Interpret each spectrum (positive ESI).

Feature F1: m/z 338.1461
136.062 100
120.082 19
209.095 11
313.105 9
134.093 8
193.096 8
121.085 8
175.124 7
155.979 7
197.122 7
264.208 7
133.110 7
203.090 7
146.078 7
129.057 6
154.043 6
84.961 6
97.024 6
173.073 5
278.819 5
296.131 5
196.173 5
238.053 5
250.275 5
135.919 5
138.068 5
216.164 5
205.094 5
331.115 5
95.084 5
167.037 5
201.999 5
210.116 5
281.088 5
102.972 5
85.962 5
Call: Ion formula probably C14H20N5O5+. Likely class: Purine nucleosides. (p = 0.54). Observed at 2.6 min.
Assigned peaks: 281.088 C11H13N4O5+ (loss of C3H7N); 209.095 C13H11N3+•; 136.062 C5H6N5+; 120.082 C8H10N+
Possible structures for C14H19N5O5 [M+H]+ (probability): CCCC(=O)OC1C(O)C(CO)OC1n1cnc2c(N)ncnc21 10%; CCCC(=O)OCC1OC(n2cnc3c(N)ncnc32)C(O)C1O 8%; CCOC(=O)CCC1OC(n2cnc3c(N)ncnc32)C(O)C1O 3%; none of these 79%

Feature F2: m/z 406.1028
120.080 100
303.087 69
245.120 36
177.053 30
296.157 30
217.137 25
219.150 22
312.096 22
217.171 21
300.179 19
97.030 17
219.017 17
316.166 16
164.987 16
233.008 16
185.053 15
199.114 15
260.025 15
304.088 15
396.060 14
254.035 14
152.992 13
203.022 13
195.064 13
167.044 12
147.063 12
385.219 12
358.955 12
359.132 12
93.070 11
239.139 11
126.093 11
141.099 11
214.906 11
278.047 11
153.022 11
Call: Neutral losses: C8H13NO5 to 203.022. By mass alone: 120.080 C8H10N+, 93.070 C7H9+. Often a marker: 120.080 (phenylalanine immonium); isomers are possible. Observed at 2.8 min.

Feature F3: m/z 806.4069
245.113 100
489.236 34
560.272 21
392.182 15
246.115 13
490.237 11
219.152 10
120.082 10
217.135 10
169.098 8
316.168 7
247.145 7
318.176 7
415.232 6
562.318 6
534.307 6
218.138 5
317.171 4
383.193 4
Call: Tentatively CC(NC(=O)C(NC(=O)C(N)Cc1ccccc1)C(C)C)C(=O)N1CCCC1C(=O)NC(Cc1ccccc1)C(=O)N1CCCC1C(=O)NC(CCC(=O)O)C(=O)O or a related isomer (C41H55N7O10, [M+H]+). Likely class: Carboxylic acids and derivatives. (p = 0.57). Observed at 2.8 min.
Assigned peaks: 560.272 C27H38N5O8+; 415.232 C21H35O8+; 383.193 C17H27N4O6+; 318.176 C12H24N5O5+; 247.145 C14H19N2O2+; 245.113 C10H17N2O5+; 218.138 C10H20NO4+
Possible structures for C41H55N7O10 [M+H]+ (probability): CC(NC(=O)C(NC(=O)C(N)Cc1ccccc1)C(C)C)C(=O)N1CCCC1C(=O)NC(Cc1ccccc1)C(=O)N1CCCC1C(=O)NC(CCC(=O)O)C(=O)O 57%; none of these 43%

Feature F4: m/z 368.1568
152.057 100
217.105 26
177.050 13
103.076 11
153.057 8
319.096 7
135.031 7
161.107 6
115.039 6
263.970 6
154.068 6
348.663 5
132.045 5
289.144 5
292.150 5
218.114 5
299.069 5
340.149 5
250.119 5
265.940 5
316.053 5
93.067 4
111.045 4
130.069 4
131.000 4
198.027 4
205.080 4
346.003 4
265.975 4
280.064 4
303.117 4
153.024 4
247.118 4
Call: Ion formula probably C15H22N5O6+. (p = 0.56). Observed at 2.8 min.
Assigned peaks: 250.119 C12H16N3O3+; 218.114 C8H16N3O4+; 177.050 C5H9N2O5+; 161.107 C10H13N2+; 152.057 C5H6N5O+; 132.045 C8H6NO+; 115.039 C5H7O3+; 103.076 C5H11O2+
Possible structures for C15H21N5O6 [M+H]+ (probability): CCCCC(=O)OC1C(O)C(CO)OC1n1cnc2c(=O)[nH]c(N)nc21 5%; COC1C(O)C(CO)OC1n1cnc2c(=O)[nH]c(NC(=O)C(C)C)nc21 5%; CCC(=O)OCC(COC(=O)CC)OCn1cnc2c(=O)[nH]c(N)nc21 5%; none of these 85%

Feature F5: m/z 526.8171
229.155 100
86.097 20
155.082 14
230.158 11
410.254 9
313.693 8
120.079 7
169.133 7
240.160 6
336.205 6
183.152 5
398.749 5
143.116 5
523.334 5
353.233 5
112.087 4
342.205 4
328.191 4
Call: By mass alone: 155.082 C7H11N2O2+, 86.097 C5H12N+. Often a marker: 86.097 (leucine or isoleucine immonium); isomers are possible. Observed at 2.8 min.

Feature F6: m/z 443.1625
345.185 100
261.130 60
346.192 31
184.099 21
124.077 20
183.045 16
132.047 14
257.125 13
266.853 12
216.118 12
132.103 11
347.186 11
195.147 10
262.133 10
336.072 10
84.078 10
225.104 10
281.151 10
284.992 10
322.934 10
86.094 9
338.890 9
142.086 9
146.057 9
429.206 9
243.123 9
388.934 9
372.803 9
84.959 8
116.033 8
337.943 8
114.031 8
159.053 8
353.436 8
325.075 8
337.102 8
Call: Neutral losses: H3PO4 to 345.185. By mass alone: 142.086 C7H12NO2+. Observed at 3.0 min.

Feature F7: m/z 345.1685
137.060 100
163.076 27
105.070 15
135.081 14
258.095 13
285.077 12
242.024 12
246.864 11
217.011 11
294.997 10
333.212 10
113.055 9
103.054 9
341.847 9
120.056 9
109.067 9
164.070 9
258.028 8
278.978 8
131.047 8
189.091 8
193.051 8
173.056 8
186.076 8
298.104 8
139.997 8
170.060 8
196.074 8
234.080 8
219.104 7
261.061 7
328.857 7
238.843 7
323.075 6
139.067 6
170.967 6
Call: Ion formula C20H25O5+; adduct and structure open. A better scan would help confirm this. (p = 0.91). Observed at 3.1 min.
Assigned peaks: 189.091 C12H13O2+; 163.076 C10H11O2+; 137.060 C8H9O2+; 135.081 C9H11O+; 105.070 C8H9+; 103.054 C8H7+
Possible structures (probability): Secoisolariciresinol, COc1cc(CC(CO)C(CO)Cc2ccc(O)c(OC)c2)ccc1O as [M+H-H2O]+ 21%; 3,4-Divanillyltetrahydrofuran, COc1cc(CC2COCC2Cc2ccc(O)c(OC)c2)ccc1O as [M+H]+ 11%; C=CCC1CC2(C(C)Cc3ccc(OC)c(O)c3)OCOC2=CC1=O as [M+H]+ 3%; none of these 65%

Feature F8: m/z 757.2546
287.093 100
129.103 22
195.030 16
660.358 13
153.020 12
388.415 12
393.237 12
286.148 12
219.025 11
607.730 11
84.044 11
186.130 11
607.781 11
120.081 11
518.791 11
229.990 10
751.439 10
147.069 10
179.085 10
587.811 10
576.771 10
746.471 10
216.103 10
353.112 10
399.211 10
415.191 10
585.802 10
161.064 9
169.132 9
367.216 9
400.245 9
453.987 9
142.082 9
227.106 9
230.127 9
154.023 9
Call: By mass alone: 120.081 C8H10N+, 84.044 C4H6NO+. Observed at 3.2 min.

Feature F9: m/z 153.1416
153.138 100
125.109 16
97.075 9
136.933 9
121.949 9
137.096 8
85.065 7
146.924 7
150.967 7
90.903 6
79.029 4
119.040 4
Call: Not annotated. Observed at 4.8 min.

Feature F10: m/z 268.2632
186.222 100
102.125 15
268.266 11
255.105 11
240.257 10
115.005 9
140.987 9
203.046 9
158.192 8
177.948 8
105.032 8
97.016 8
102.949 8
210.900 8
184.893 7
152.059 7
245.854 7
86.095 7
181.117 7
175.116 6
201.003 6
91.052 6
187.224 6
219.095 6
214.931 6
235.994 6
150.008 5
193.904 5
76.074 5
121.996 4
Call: Ion formula probably C17H34NO+. A better scan would help confirm this. (p = 0.79). Observed at 5.3 min.
Assigned peaks: 268.266 precursor; 186.222 C12H28N+ (loss of C5H6O)

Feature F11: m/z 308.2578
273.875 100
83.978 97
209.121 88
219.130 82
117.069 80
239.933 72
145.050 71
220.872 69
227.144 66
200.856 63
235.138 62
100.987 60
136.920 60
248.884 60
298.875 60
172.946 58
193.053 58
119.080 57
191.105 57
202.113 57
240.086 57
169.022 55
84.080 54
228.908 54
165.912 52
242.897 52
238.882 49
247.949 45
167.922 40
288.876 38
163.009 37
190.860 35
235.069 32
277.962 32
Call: Ion formula probably C17H35NNaO2+. This ion alone may not settle the call. Some main peaks are unassigned, so the spectrum may be mixed. Observed at 5.3 min.

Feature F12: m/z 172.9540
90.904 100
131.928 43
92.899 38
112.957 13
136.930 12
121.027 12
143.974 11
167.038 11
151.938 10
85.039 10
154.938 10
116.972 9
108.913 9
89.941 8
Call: Likely inorganic or metal-containing ion. (p = 0.65). Observed at 5.8 min.

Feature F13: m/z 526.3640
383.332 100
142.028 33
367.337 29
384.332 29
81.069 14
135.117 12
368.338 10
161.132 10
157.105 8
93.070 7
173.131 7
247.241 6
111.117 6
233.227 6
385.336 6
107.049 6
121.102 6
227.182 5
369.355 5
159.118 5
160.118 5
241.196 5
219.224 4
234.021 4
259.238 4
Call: By mass alone: 161.132 C12H17+, 135.117 C10H15+, 111.117 C8H15+, 93.070 C7H9+. Observed at 6.4 min.

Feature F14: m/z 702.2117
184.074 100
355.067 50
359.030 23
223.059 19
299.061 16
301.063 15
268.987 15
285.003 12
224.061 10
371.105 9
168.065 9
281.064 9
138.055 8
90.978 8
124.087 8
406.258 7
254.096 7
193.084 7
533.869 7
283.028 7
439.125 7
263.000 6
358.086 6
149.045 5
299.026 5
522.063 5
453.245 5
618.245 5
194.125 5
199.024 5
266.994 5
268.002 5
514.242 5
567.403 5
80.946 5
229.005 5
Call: Likely siloxane background ion. A better scan would help confirm this. (p = 0.91). Observed at 6.7 min.

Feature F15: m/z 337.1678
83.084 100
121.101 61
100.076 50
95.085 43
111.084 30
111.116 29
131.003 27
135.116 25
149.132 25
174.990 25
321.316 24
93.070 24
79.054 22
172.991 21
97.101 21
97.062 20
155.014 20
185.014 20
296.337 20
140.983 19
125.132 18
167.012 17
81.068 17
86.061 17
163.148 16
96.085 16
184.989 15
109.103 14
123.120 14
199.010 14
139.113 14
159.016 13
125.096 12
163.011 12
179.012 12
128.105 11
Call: By mass alone: 163.148 C12H19+, 135.116 C10H15+, 125.096 C8H13O+, 121.101 C9H13+, 100.076 C5H10NO+, 97.101 C7H13+, 95.085 C7H11+, 93.070 C7H9+, 79.054 C6H7+. Observed at 6.9 min.

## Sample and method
Source given for the study: multiple bacteria species
Mass spectrometer: maXis
Study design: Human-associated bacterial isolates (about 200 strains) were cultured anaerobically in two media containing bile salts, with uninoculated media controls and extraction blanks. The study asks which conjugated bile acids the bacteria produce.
Medium: fecal culture medium with bile salts
Time: 72 h anaerobic incubation
Method: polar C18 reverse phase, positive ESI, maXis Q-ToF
Strain: Clostridiales bacterium 4_1_37FAA
Extract: methanol
Material: bacterial culture
Project: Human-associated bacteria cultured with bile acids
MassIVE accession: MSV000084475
